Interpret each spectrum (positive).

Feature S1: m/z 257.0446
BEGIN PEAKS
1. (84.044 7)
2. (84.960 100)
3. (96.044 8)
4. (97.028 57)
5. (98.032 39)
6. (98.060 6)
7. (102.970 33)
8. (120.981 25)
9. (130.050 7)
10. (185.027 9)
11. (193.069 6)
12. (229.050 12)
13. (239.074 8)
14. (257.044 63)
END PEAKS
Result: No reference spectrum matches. No confident formula. Mass differences fit CO to 229.050. Fragments with one fitting formula: 130.050 C5H8NO3+, 98.060 C5H8NO+, 96.044 C5H6NO+, 84.044 C4H6NO+. tR 3.3 min.

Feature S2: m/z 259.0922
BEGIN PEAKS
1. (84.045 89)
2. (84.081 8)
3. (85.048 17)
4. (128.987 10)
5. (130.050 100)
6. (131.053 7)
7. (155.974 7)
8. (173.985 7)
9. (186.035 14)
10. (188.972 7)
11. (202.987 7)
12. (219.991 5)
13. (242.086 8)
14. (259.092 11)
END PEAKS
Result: Composition C10H15N2O6+; not identified further. This scan alone may not settle the call. tR 3.1 min.
Assigned peaks: 84.045 C4H6NO+; 84.081 C5H10N+; 130.050 C5H8NO3+; 259.092 C10H15N2O6+ precursor

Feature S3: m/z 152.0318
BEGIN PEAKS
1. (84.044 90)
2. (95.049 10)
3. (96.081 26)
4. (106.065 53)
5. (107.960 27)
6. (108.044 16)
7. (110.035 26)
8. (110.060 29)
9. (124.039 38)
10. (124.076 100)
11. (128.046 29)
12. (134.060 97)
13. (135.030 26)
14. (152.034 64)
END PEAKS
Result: Composition C7H6NO3+; not identified further. tR 3.1 min.

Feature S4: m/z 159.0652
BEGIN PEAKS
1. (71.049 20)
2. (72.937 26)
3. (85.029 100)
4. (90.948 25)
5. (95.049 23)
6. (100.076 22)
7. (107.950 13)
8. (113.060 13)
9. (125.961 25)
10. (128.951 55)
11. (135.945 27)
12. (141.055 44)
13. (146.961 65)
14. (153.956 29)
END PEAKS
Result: Reads as inorganic or metal-containing ion. This scan alone may not settle the call. tR 3.2 min.

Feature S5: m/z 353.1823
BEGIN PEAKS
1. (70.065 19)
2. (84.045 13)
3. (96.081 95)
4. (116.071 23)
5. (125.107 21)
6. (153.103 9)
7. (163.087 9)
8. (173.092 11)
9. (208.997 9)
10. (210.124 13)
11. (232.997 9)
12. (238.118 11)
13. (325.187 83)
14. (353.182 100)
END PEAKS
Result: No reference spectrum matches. Candidate ion formulas, none certain: C16H25N4O5+ 0.19. Mass differences fit CO to 325.187. Fragments with one fitting formula: 173.092 C7H13N2O3+, 153.103 C8H13N2O+, 125.107 C7H13N2+, 116.071 C5H10NO2+, 96.081 C6H10N+, 84.045 C4H6NO+, 70.065 C4H8N+. Often a marker: 70.065 (proline immonium); isomers are possible. tR 2.8 min.

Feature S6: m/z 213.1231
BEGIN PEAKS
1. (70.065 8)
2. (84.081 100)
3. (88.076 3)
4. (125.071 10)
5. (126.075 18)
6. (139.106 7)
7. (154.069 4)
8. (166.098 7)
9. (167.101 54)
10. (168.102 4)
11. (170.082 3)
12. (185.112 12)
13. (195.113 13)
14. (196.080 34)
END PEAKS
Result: Ion formula probably C10H17N2O3+. tR 2.7 min.
Assigned peaks: 70.065 C4H8N+; 84.081 C5H10N+; 125.071 C6H9N2O+ (loss of C4H8O2); 168.102 C9H14NO2+ (loss of CH3NO); 195.113 C10H15N2O2+ (loss of H2O)

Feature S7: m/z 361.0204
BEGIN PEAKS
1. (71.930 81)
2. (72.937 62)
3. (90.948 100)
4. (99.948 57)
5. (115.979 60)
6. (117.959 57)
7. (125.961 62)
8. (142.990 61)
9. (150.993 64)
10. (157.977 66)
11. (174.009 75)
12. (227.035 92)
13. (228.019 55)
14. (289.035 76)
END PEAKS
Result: Reads as iron adduct ion (FeC10H15N3O8+). tR 2.9 min.

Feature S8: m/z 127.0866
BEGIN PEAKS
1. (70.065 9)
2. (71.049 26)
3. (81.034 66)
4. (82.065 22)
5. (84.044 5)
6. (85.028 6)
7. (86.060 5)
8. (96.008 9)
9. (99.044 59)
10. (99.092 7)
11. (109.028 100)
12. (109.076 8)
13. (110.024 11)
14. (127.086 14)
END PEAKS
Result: Composition C6H11N2O+; not identified further. May be an in-source fragment. tR 3.2 min.

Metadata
Organism or sample type: Ampelomyces
Mass spectrometer: Q Exactive
Study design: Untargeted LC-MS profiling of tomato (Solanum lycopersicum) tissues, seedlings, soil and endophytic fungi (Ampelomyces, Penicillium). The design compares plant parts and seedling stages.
Extract: methanol-water (1:1)
Time: 1 month
Method: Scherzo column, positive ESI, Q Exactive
Material: fungal Filtrate
Title: Tomato Endophyte Positive Mode
Keywords: Tomato, Endophyte
